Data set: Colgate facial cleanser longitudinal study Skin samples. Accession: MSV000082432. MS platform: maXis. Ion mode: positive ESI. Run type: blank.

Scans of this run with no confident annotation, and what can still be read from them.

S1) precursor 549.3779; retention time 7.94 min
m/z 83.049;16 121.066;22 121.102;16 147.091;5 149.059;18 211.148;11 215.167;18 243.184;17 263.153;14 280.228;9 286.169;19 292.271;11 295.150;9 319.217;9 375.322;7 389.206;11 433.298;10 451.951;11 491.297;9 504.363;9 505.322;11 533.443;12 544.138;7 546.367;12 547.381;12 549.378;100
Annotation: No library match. No confident formula. Fragments with one fitting formula: 121.102 C9H13+, 121.066 C8H9O+.

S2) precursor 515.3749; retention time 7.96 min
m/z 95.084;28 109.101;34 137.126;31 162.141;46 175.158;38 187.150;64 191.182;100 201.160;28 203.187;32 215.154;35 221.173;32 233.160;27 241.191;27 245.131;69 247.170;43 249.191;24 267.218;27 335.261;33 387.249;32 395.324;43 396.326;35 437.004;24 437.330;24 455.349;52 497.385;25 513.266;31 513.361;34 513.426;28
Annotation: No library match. No confident formula. Neutral losses: C6H6 to 437.330. Fragments with one fitting formula: 109.101 C8H13+.

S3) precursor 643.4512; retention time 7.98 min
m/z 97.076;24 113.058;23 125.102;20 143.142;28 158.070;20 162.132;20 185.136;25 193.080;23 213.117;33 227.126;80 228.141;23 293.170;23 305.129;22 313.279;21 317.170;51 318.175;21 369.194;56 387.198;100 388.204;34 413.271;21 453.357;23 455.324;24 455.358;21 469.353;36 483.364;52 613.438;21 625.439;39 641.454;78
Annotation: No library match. No confident formula. Neutral losses: H2O to 625.439, CH2O to 613.438. Fragments with one fitting formula: 97.076 C5H9N2+.

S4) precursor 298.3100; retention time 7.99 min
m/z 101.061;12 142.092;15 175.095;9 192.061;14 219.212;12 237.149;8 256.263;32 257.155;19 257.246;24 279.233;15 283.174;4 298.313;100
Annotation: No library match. No confident formula. Neutral losses: C3H6 to 256.263.

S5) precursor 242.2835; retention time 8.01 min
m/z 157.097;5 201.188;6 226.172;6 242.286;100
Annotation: Composition C16H36N+; not identified further.

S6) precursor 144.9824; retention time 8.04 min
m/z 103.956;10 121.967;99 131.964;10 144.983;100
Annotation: Tentative composition C5H2N2NaS+. This scan alone may not settle the call. Some main peaks are unassigned, so the spectrum may be mixed.

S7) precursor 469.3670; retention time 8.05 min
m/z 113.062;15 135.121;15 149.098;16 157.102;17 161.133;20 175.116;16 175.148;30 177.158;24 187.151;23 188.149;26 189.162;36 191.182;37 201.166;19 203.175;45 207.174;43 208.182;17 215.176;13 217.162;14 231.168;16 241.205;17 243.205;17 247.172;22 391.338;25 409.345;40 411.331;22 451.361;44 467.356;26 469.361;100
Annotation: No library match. No confident formula. Neutral losses: C2H4O2 to 409.345. Fragments with one fitting formula: 161.133 C12H17+, 157.102 C12H13+.

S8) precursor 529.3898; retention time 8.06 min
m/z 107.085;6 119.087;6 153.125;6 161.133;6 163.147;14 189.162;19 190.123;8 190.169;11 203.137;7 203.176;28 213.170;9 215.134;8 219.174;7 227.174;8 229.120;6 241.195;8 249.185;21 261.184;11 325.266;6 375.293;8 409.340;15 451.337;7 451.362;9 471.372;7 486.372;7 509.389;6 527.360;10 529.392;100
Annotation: Composition C33H53O5+; not identified further. This scan alone may not settle the call.

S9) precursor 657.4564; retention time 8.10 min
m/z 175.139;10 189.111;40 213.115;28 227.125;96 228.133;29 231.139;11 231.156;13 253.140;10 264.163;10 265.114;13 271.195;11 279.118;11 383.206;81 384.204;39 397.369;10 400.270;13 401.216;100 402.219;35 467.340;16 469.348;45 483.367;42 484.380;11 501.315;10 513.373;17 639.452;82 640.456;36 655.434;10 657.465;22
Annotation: Composition C36H65O10+; not identified further. This scan alone may not settle the call.

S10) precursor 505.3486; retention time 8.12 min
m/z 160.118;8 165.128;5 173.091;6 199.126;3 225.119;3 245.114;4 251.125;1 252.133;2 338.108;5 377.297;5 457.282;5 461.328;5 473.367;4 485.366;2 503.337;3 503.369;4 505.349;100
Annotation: Tentative composition C30H49O6+. This scan alone may not settle the call.

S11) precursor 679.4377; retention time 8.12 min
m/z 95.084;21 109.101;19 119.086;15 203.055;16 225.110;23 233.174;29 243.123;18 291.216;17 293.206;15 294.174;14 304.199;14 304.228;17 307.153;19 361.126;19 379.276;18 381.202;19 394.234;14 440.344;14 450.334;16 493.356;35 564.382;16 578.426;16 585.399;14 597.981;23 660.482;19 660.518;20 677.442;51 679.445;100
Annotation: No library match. No confident formula. Fragments with one fitting formula: 119.086 C9H11+, 109.101 C8H13+.

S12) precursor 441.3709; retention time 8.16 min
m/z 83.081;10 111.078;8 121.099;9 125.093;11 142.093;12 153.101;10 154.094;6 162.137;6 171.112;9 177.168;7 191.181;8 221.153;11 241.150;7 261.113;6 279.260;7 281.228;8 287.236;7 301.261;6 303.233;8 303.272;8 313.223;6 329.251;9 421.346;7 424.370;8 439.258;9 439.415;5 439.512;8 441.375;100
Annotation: Tentative composition C30H49O2+. This scan alone may not settle the call.

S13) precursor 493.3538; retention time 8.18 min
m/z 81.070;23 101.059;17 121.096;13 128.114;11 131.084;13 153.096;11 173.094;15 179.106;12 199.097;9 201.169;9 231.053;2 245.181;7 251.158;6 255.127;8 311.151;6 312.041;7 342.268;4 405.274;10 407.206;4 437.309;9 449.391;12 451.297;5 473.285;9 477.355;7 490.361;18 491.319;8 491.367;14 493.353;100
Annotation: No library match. No confident formula. Fragments with one fitting formula: 121.096 C4H13N2O2+, 81.070 C6H9+.

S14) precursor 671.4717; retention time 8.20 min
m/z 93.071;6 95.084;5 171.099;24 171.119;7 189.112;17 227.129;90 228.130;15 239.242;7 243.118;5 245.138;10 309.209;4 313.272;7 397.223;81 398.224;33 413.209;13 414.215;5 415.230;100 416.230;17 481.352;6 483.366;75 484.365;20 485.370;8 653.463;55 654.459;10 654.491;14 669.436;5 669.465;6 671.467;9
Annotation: Tentative composition C37H67O10+.
Annotated peaks: 93.071 C7H9+; 189.112 C9H17O4+; 227.129 C12H19O4+; 243.118 C19H15+; 245.138 C12H21O5+; 313.272 C19H37O3+; 397.223 C21H33O7+; 415.230 C21H35O8+; 481.352 C28H49O6+ (C9H18O4 lost); 483.366 C28H51O6+ (C9H16O4 lost); 653.463 C37H65O9+ (H2O lost)

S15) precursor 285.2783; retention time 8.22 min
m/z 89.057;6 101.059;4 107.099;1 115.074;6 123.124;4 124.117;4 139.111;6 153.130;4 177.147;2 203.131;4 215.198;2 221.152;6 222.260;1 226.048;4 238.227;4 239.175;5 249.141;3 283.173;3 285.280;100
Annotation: Tentative composition C18H37O2+.

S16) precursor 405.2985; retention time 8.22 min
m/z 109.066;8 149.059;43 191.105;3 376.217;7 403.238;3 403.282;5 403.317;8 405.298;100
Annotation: Tentative composition C25H41O4+.
Annotated peaks: 109.066 C7H9O+; 149.059 C9H9O2+; 191.105 C12H15O2+; 405.298 C25H41O4+ (precursor)
Structure candidates for C25H40O4 [M+H]+, most likely first: 2-hexadecanoyloxyethyl benzoate, CCCCCCCCCCCCCCCC(=O)OCCOC(=O)c1ccccc1, p=0.11; not listed, p=0.89

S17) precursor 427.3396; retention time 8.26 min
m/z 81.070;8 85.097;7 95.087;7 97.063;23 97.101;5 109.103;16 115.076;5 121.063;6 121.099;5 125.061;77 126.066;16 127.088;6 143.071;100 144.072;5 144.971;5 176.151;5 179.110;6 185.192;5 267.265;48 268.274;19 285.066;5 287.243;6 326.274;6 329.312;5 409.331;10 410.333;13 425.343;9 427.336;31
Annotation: Tentative composition C25H47O5+. This scan alone may not settle the call.
Annotated peaks: 81.070 C6H9+; 97.101 C7H13+; 115.076 C6H11O2+; 125.061 C7H9O2+; 143.071 C7H11O3+; 409.331 C25H45O4+ (H2O lost); 427.336 C25H47O5+ (precursor)

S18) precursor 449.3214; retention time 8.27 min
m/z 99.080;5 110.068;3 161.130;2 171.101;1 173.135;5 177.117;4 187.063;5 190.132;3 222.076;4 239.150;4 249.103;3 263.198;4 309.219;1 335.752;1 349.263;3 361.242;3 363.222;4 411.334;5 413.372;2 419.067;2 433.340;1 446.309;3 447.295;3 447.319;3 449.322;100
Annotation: Tentative composition C25H46NaO5+. Another ion of the same compound would help confirm this.

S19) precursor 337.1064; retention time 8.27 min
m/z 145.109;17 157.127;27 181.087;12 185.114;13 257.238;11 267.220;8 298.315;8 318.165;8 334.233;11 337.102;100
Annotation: Tentative composition C18H18NaO5+. This scan alone may not settle the call.
